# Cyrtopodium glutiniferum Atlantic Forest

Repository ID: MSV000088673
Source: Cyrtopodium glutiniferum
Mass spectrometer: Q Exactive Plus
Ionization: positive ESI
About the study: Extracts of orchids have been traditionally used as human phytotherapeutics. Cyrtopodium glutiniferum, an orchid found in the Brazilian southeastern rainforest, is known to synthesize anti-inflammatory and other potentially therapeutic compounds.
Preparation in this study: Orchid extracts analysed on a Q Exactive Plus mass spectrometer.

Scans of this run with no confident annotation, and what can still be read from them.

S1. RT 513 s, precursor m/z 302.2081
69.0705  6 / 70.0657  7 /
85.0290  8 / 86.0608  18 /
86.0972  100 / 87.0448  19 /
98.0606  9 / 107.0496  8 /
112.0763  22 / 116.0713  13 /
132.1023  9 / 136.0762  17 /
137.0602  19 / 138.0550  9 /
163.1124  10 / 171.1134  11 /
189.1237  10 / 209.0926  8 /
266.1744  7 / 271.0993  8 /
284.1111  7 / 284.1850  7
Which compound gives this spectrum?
Tentative composition C14H28N3O4+. The call may need more than this one scan. Confidence 0.65.
Peaks:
- 189.1237 C8H17N2O3+
- 171.1134 C8H15N2O2+
- 163.1124 C11H15O+
- 138.0550 C7H8NO2+
- 137.0602 C8H9O2+
- 136.0762 C8H10NO+
- 132.1023 C6H14NO2+
- 116.0713 C5H10NO2+
- 112.0763 C6H10NO+
- 107.0496 C7H7O+
- 98.0606 C5H8NO+
- 87.0448 C4H7O2+
- 86.0972 C5H12N+
- 86.0608 C4H8NO+
- 85.0290 C4H5O2+
- 70.0657 C4H8N+
- 69.0705 C5H9+

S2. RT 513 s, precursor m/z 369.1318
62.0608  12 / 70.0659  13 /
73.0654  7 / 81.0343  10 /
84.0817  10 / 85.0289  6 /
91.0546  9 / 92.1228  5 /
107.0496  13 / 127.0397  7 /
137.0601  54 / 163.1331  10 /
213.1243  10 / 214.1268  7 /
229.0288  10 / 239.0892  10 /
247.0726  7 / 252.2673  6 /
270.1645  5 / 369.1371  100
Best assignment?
By mass alone: 127.0397 C6H7O3+, 107.0496 C7H7O+, 91.0546 C7H7+, 85.0289 C4H5O2+, 84.0817 C5H10N+, 81.0343 C5H5O+, 73.0654 C4H9O+, 70.0659 C4H8N+, 62.0608 C2H8NO+. Often a marker: 91.0546 (benzyl or tropylium), 84.0817 (lysine or pipecolate immonium), 70.0659 (proline immonium); isomers are possible.

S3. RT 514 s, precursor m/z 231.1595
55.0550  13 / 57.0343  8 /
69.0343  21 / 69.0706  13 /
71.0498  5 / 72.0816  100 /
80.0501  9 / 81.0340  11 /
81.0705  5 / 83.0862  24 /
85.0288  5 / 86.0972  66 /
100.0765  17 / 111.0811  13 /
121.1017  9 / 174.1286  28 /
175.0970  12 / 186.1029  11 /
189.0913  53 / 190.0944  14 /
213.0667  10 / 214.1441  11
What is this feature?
Precursor loses C2H7N to 186.1029, C4H8 to 175.0970. By mass alone: 174.1286 C12H16N+, 111.0811 C7H11O+, 86.0972 C5H12N+, 85.0288 C4H5O2+, 83.0862 C6H11+, 81.0705 C6H9+, 80.0501 C5H6N+, 72.0816 C4H10N+, 71.0498 C4H7O+, 69.0706 C5H9+, 69.0343 C4H5O+, 57.0343 C3H5O+, 55.0550 C4H7+. Often a marker: 86.0972 (leucine or isoleucine immonium); isomers are possible.

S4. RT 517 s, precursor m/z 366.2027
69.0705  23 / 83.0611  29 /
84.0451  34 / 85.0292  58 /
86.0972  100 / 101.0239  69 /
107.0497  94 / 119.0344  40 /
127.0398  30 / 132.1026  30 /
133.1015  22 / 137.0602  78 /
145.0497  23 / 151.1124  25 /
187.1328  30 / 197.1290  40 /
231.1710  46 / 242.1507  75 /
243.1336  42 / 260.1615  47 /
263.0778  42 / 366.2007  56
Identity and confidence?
Candidate ion formulas, none certain: C18H28N3O5+ 0.41. By mass alone: 151.1124 C10H15O+, 133.1015 C10H13+, 132.1026 C6H14NO2+, 127.0398 C6H7O3+, 119.0344 C4H7O4+, 107.0497 C7H7O+, 101.0239 C4H5O3+, 86.0972 C5H12N+, 85.0292 C4H5O2+, 84.0451 C4H6NO+, 83.0611 C4H7N2+, 69.0705 C5H9+. Often a marker: 86.0972 (leucine or isoleucine immonium), 84.0451 (glutamate or glutamine fragment); isomers are possible.

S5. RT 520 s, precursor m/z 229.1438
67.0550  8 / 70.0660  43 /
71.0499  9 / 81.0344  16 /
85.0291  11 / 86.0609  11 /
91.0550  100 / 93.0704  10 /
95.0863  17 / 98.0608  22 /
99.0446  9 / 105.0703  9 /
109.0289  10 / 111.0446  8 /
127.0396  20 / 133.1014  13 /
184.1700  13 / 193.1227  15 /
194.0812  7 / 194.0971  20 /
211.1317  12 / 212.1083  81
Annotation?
Precursor loses 2 H2O to 193.1227. By mass alone: 127.0396 C6H7O3+, 111.0446 C6H7O2+, 99.0446 C5H7O2+, 95.0863 C7H11+, 93.0704 C7H9+, 85.0291 C4H5O2+, 81.0344 C5H5O+, 71.0499 C4H7O+, 70.0660 C4H8N+, 67.0550 C5H7+. Often a marker: 70.0660 (proline immonium); isomers are possible.

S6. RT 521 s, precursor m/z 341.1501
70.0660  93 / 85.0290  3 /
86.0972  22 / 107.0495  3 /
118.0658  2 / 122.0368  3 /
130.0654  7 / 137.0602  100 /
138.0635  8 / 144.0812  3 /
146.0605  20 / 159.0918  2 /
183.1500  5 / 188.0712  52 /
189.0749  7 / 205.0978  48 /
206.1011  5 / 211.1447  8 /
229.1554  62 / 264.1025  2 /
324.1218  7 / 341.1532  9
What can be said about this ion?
Likely COc1cc(CNC(Cc2c[nH]c3ccccc23)C(=O)O)ccc1O or a close isomer (C19H20N2O4, [M+H]+). Confidence 0.87.
Peaks:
- 341.1532 precursor
- 205.0978 C11H13N2O2+
- 188.0712 C11H10NO2+
- 146.0605 C9H8NO+
- 137.0602 C8H9O2+
- 130.0654 C9H8N+
- 86.0972 C5H12N+
- 70.0660 C4H8N+
Possible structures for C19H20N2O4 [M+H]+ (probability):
- COc1cc(CNC(Cc2c[nH]c3ccccc23)C(=O)O)ccc1O, p=42%
- COc1ccc(CNC(Cc2c[nH]c3ccccc23)C(=O)O)cc1O (in silico), p=3%
- none of these, p=55%

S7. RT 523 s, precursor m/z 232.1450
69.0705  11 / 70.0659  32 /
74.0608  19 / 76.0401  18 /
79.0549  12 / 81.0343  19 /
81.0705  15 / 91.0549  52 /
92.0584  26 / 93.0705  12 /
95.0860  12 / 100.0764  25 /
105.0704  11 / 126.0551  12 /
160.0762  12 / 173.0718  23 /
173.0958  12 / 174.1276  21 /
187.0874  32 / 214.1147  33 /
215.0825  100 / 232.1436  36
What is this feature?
Precursor loses C2H7N to 187.0874, C3H9N to 173.0718. By mass alone: 160.0762 C10H10NO+, 105.0704 C8H9+, 100.0764 C5H10NO+, 95.0860 C7H11+, 93.0705 C7H9+, 91.0549 C7H7+, 81.0705 C6H9+, 81.0343 C5H5O+, 79.0549 C6H7+, 74.0608 C3H8NO+, 70.0659 C4H8N+, 69.0705 C5H9+. Often a marker: 91.0549 (benzyl or tropylium), 70.0659 (proline immonium); isomers are possible.

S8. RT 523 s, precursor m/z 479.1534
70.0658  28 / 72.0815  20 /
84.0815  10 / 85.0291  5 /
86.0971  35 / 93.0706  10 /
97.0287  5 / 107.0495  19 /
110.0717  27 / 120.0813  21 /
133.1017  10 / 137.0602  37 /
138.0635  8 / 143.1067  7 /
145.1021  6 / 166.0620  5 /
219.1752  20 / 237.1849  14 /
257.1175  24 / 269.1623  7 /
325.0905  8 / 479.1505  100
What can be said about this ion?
By mass alone: 145.1021 C11H13+, 133.1017 C10H13+, 120.0813 C8H10N+, 110.0717 C5H8N3+, 107.0495 C7H7O+, 97.0287 C5H5O2+, 93.0706 C7H9+, 86.0971 C5H12N+, 85.0291 C4H5O2+, 84.0815 C5H10N+, 72.0815 C4H10N+, 70.0658 C4H8N+. Often a marker: 120.0813 (phenylalanine immonium), 110.0717 (histidine immonium), 86.0971 (leucine or isoleucine immonium); isomers are possible.
